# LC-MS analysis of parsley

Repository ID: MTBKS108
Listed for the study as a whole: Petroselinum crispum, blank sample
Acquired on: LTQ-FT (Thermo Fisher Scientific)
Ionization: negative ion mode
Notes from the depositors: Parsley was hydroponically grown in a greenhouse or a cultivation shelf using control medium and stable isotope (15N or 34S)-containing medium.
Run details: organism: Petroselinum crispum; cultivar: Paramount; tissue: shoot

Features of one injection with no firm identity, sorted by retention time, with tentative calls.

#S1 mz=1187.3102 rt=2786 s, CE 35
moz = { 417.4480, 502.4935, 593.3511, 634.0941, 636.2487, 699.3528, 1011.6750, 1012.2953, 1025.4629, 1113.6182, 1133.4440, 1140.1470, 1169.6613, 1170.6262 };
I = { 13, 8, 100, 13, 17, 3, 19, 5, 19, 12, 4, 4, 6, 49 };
Tentative composition C54H59O30-. Much of the strong signal is not assigned to this ion.

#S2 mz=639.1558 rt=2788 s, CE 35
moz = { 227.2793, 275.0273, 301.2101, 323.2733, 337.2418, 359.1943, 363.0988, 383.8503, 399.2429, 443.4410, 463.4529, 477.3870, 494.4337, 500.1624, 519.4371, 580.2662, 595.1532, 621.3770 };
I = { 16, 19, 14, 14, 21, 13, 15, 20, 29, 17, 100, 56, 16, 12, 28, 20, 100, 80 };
Tentative composition C28H31O17-. A better scan would help confirm this. Much of the strong signal is not assigned to this ion.

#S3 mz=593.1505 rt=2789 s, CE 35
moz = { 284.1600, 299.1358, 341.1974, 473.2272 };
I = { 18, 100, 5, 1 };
Tentative composition C27H29O15-. This ion alone may not settle the call.

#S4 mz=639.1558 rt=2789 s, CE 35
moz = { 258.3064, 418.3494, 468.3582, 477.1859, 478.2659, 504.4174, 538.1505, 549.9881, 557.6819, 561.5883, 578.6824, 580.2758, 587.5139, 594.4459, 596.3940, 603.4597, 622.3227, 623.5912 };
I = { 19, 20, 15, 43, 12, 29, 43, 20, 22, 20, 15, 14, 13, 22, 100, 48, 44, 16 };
Tentative composition C28H31O17-. Much of the strong signal is not assigned to this ion.

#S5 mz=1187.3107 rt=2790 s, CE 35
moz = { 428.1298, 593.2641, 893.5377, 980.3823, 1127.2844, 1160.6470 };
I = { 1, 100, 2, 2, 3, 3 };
Tentative composition C54H59O30-. A better scan would help confirm this. Much of the strong signal is not assigned to this ion.

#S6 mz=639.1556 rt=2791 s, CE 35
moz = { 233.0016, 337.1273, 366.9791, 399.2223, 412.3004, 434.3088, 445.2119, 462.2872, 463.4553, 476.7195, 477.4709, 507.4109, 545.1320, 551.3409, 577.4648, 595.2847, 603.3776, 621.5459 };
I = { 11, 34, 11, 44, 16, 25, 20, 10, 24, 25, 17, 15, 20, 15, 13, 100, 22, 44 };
Tentative composition C28H31O17-. Much of the strong signal is not assigned to this ion.

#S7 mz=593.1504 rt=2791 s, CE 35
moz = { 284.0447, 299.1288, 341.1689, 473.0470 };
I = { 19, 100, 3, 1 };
ion = ["", "C18H19O4-", "", ""]
Tentative composition C27H29O15-. This ion alone may not settle the call.

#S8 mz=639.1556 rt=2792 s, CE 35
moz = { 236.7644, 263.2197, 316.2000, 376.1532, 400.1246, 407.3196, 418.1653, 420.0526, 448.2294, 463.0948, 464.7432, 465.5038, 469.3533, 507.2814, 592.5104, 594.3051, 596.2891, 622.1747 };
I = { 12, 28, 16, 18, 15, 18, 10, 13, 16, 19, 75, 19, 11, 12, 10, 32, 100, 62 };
Tentative composition C28H31O17-. Much of the strong signal is not assigned to this ion.

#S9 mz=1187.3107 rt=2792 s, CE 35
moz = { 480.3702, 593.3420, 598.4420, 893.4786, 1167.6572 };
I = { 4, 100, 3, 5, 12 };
Tentative composition C54H59O30-. Much of the strong signal is not assigned to this ion.

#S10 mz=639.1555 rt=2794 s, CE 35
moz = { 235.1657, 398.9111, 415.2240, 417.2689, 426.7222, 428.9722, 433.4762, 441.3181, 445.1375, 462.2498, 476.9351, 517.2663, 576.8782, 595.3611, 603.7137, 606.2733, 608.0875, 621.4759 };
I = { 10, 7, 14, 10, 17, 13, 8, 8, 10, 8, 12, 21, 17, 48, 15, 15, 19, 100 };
Tentative composition C28H31O17-. This ion alone may not settle the call. Much of the strong signal is not assigned to this ion.

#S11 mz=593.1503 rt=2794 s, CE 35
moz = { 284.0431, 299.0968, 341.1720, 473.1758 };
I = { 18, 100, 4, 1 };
Composition C27H29O15-; not identified further. A better scan would help confirm this.

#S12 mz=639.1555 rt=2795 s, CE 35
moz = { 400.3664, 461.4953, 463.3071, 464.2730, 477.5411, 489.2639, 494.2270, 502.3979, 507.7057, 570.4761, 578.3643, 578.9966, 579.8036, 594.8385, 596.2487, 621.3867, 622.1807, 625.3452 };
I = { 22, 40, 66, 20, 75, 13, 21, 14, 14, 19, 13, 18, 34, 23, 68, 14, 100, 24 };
Tentative composition C28H31O17-. Much of the strong signal is not assigned to this ion.

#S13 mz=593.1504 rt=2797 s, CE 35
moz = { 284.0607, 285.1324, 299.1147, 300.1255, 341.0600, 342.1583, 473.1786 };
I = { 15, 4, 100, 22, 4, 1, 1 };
ion = ["", "", "C14H19O7-", "", "", "", ""]
Tentative composition C27H29O15-. This ion alone may not settle the call.

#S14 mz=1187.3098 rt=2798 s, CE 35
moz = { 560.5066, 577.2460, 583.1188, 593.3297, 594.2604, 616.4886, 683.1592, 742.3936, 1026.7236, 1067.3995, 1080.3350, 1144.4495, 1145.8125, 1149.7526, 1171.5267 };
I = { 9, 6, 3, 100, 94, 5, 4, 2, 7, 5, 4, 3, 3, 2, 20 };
Tentative composition C54H59O30-. Much of the strong signal is not assigned to this ion.

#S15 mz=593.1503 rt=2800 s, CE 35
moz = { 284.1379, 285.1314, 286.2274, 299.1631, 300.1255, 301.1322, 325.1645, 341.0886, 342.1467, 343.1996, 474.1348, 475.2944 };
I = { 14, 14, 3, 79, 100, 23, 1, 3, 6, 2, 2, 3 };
Tentative composition C27H29O15-. A better scan would help confirm this. Much of the strong signal is not assigned to this ion.
